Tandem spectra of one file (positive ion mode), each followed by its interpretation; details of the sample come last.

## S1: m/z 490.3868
strong (>30%): 210.1855 [C13H24NO+] 211.1889 458.3615 [C27H49NNaO3+ (CH4O lost)] 490.3868 [C28H53NNaO4+ (precursor)]
medium (5-30%): 227.2119 228.2155 473.4185
weak (<5%): 81.0701 95.0858 [C7H11+] 455.4088
Call: Best ion formula, uncertain: C28H53NNaO4+. Another ion of the same compound would help confirm this. Estimated probability 0.83. RT 11.5 min.

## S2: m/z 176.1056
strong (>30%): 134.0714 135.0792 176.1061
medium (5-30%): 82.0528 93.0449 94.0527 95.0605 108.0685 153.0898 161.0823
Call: Fragments with one fitting formula: 161.0823 C8H9N4+, 134.0714 C7H8N3+. No formula scored well. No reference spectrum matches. RT 11.5 min.

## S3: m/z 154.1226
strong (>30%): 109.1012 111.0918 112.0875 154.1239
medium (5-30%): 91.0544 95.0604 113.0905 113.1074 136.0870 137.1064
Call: The ion is C9H16NO+. RT 11.5 min.

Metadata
Source given for the study: environmental samples
Mass spectrometer: Q Exactive
Study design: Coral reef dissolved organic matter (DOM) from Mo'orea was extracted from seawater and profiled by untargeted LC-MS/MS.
Setting: coral reef, Mo'orea
Material: seawater DOM (PPL extract)
Method: Q Exactive LC-MS/MS, PPL extract
Dataset: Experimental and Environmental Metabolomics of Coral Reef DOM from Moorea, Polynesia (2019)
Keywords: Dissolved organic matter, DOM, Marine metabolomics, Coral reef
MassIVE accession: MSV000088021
